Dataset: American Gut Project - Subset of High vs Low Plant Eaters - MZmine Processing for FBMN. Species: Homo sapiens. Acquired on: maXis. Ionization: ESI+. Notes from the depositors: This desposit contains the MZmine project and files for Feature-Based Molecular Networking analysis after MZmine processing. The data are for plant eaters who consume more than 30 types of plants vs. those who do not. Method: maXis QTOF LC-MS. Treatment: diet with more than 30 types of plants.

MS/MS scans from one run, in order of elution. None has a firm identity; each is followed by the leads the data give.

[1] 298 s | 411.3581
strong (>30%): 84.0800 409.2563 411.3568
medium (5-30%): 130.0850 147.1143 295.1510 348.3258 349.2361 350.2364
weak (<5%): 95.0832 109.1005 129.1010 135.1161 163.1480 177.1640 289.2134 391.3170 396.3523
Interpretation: C24H47N2O3+; most likely C24H46N2O3 as [M+H]+. No structure assigned.

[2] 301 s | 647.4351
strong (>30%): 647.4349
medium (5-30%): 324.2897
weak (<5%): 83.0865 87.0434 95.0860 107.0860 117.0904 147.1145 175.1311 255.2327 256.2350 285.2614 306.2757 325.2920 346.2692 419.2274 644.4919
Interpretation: Tentative composition C32H64NaO11+. This ion alone may not settle the call.

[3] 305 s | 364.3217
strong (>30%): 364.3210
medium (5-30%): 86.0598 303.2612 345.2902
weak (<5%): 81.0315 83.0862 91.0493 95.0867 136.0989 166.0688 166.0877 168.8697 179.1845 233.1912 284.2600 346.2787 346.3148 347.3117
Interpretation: Tentative composition C23H42NO2+.

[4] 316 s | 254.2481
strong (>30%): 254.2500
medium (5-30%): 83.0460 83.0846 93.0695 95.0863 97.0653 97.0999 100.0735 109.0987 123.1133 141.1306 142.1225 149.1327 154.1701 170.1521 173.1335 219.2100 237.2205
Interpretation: Neutral losses: NH3 to 237.2205, H2O + NH3 to 219.2100. Ranked ion formulas (unconfirmed): C16H32NO+ (40% of fragment height). Under C16H32NO+: fragment formulas: 237.2205 C16H29O+, 219.2100 C16H27+, 142.1225 C8H16NO+, 97.0999 C7H13+, 97.0653 C6H9O+, 93.0695 C7H9+, 83.0846 C6H11+. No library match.

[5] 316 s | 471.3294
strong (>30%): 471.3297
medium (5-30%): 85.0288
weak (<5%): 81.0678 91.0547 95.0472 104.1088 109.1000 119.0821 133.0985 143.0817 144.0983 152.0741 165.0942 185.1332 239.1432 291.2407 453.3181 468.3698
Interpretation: The ion is C24H48NaO7+. This ion alone may not settle the call.

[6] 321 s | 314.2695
strong (>30%): 76.0389 [C2H6NO2+]
medium (5-30%): 81.0698 [C6H9+] 83.0848 [C6H11+] 85.1003 [C6H13+] 95.0838 97.0995 109.0993 123.1162 [C9H15+] 137.1278 151.1440 177.1611 239.2363 [C16H31O+ (C2H5NO2 lost)] 296.2963 314.2680 [C18H36NO3+ (precursor)]
weak (<5%): 86.1051 127.1499 139.1111 [C9H15O+] 155.1841
Interpretation: Likely N-palmitoylglycine, CCCCCCCCCCCCCCCC(=O)NCC(=O)O or a close isomer (C18H35NO3, [M+H]+). Likely class: Carboxylic acids and derivatives. Estimated probability 0.88.
Candidates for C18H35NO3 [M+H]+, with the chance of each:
N-palmitoylglycine, CCCCCCCCCCCCCCCC(=O)NCC(=O)O: 0.88
not listed: 0.12

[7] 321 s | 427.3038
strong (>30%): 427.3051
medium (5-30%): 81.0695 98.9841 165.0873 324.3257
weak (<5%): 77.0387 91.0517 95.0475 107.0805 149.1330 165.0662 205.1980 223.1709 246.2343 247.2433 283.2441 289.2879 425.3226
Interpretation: Small ions: 107.0805 C3H11N2O2+, 81.0695 C6H9+, 77.0387 C6H5+. Formula: undetermined. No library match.

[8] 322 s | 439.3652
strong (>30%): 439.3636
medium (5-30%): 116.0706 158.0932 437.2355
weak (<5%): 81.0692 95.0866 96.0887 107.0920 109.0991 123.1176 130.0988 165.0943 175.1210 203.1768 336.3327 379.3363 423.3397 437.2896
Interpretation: Likely the lipid FA 18:1 amide of arginine (C24H46N4O3, [M+H]+).

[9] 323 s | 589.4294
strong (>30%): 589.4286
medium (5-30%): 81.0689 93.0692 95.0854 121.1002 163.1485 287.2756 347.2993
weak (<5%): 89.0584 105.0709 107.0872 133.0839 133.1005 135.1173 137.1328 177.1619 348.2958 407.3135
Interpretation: Tentative composition C30H62NaO9+. This ion alone may not settle the call.

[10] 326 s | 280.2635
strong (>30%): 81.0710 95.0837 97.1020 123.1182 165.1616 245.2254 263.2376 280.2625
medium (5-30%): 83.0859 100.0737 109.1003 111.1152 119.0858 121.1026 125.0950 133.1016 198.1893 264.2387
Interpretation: The ion is C18H34NO+.

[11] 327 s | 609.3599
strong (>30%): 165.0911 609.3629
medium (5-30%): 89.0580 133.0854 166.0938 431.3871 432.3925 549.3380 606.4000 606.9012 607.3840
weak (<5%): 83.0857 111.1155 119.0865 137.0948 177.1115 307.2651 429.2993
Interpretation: Small ions: 165.0911 C10H13O2+, 133.0854 C6H13O3+. Formula: undetermined. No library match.

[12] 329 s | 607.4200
strong (>30%): 165.0907 [C10H13O2+]
medium (5-30%): 166.0940 431.3881 [C29H51O2+]
weak (<5%): 81.0697 83.0869 89.0599 95.0837 97.1002 111.1168 113.0221 133.0845 137.0957 159.0282 177.1112 287.2703 429.2948 432.3936 489.3158
Interpretation: C35H59O8+; most likely C35H58O8 as [M+H]+. No structure assigned. Estimated probability 0.79.
Candidates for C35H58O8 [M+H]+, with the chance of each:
Cc1c(C)c2c(c(C)c1OC1OC(C(=O)O)C(O)C(O)C1O)CCC(C)(CCCC(C)CCCC(C)CCCC(C)C)O2 (in silico): 0.20
not listed: 0.80

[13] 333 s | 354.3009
strong (>30%): 118.0855 [C5H12NO2+]
medium (5-30%): 79.0544 [C6H7+] 81.0712 83.0810 93.0689 [C7H9+] 109.1018 [C8H13+] 121.0994 122.1063 137.1241 161.1372 219.2122 292.3065 308.2898 328.2310 352.3160 354.3008 [C21H40NO3+ (precursor)]
weak (<5%): 84.0453 95.0862 [C7H11+]
Interpretation: C21H40NO3+; most likely C21H39NO3 as [M+H]+. No structure assigned. Estimated probability 0.83.

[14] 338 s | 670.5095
strong (>30%): 283.2635 [C18H35O2+]
medium (5-30%): 89.0591 [C4H9O2+] 133.0851 [C6H13O3+] 284.2673 653.4827 [C34H69O11+ (NH3 lost)] 670.5125 [C34H72NO11+ (precursor)]
weak (<5%): 177.1113 221.1364 285.2700 415.3482 654.4847 667.4033
Interpretation: Tentatively CCCCCCCCCCCCCCCC(=O)OCCOCCOCCOCCOCCOCCOCCOCCOCCO or a related isomer (C34H68O11, [M+NH4]+). Likely class: Fatty Acyls. Estimated probability 0.52.
Candidates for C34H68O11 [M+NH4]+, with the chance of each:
CCCCCCCCCCCCCCCC(=O)OCCOCCOCCOCCOCCOCCOCCOCCOCCO: 0.41
not listed: 0.59

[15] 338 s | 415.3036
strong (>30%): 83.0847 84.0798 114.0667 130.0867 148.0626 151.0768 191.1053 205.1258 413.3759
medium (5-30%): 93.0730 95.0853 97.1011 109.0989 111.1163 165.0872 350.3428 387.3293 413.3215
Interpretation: Tentative composition C26H40NO3+. The selected precursor is its M+1 isotope peak.

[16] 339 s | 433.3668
strong (>30%): 151.0746 [C9H11O2+] 415.3593
medium (5-30%): 81.0675 83.0849 [C6H11+] 95.0857 [C7H11+] 97.0998 123.0808 [C8H11O+] 135.0788 149.0949 [C10H13O+] 152.0792 165.0905 [C10H13O2+] 177.0920 191.1096 205.1223 [C13H17O2+] 295.3011 296.3066 387.3259 [C26H43O2+ (C2H6O lost)] 416.3599
Interpretation: C28H49O3+; most likely C28H48O3 as [M+H]+. No structure assigned. Likely class: Prenol lipids. Estimated probability 0.77.
Candidates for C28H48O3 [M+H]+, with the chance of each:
13'-Hydroxy-gamma-tocopherol, Cc1c(O)cc2c(c1C)OC(C)(CCCC(C)CCCC(C)CCCC(C)CO)CC2: 0.18
Cc1cc(O)c(C)c2c1OC(C)(CCCC(C)CCCC(C)CCCC(C)CO)CC2 (in silico): 0.08
CC1=C(C)C2(O)OC(C)(CCCC(C)CCCC(C)CCCC(C)C)CCC2=CC1=O: 0.06
gamma-tocopherylquinone, CC1=C(C)C(=O)C(CCC(C)(O)CCCC(C)CCCC(C)CCCC(C)C)=CC1=O: 0.04
not listed: 0.64

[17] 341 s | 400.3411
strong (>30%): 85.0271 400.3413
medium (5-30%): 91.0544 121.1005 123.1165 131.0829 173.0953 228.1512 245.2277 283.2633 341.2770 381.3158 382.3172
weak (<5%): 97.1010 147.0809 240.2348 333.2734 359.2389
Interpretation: Tentative composition C23H46NO4+.

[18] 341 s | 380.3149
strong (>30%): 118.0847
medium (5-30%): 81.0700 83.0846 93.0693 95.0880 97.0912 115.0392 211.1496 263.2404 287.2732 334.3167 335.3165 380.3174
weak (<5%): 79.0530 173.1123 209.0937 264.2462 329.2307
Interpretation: The ion is C23H42NO3+. Much of the strong signal is not assigned to this ion.

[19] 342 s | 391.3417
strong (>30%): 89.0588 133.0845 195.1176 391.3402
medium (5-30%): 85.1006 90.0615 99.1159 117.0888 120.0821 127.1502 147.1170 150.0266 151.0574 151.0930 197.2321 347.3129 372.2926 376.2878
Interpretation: Small ions: 147.1170 C11H15+, 99.1159 C7H15+, 89.0588 C4H9O2+, 85.1006 C6H13+. Formula: undetermined. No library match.

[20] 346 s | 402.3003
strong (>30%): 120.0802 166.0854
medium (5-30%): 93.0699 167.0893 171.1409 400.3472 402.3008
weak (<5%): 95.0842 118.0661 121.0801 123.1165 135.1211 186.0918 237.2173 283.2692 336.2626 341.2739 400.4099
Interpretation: Ranked ion formulas (unconfirmed): C25H40NO3+ (40% of fragment height). If right, neutral C25H39NO3, [M+H]+. Under C25H40NO3+: main product ions: 166.0854 C9H12NO2+, 120.0802 C8H10N+, 93.0699 C7H9+. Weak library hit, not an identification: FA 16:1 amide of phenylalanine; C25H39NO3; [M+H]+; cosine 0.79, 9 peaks.

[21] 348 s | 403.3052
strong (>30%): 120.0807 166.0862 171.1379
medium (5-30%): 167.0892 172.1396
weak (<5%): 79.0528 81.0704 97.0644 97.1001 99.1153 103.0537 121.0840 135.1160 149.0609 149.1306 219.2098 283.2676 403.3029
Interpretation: Small ions: 171.1379 C10H19O2+, 166.0862 C9H12NO2+, 120.0807 C8H10N+. Formula: undetermined. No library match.

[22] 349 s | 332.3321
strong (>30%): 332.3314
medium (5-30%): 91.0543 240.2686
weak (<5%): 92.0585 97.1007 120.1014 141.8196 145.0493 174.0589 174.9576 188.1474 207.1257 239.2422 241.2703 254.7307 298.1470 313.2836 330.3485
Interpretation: Ranked ion formulas (unconfirmed): C23H42N+ (43% of fragment height). Under C23H42N+: peaks explained: 240.2686 C16H34N+, 91.0543 C7H7+. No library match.

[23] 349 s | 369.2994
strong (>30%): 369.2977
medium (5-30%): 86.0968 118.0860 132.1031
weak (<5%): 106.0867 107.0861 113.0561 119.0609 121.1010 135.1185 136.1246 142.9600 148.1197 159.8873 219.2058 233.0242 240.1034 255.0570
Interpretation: Small ions: 121.1010 C9H13+, 118.0860 C5H12NO2+, 106.0867 C4H12NO2+, 86.0968 C5H12N+. Formula: undetermined. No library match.

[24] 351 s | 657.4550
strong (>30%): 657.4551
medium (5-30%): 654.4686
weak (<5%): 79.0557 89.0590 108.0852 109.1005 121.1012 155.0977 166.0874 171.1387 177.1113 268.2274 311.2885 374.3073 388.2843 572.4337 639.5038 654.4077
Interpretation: Small ions: 121.1012 C9H13+, 109.1005 C8H13+, 89.0590 C4H9O2+. Formula: undetermined. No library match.

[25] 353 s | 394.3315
strong (>30%): 86.0959 [C5H12N+] 132.1018 [C6H14NO2+]
medium (5-30%): 81.0702 [C6H9+] 95.0836 133.1048 348.3258 [C23H42NO+ (CH2O2 lost)] 394.3365
weak (<5%): 83.0850 [C6H11+] 87.0960 93.0725 97.1049 123.1153 134.1103 137.1057 165.1624 245.2249 [C18H29+] 263.2337 371.2581
Interpretation: Tentatively the lipid FA 18:2 amide of leucine (C24H43NO3, [M+H]+). Estimated probability 0.64.
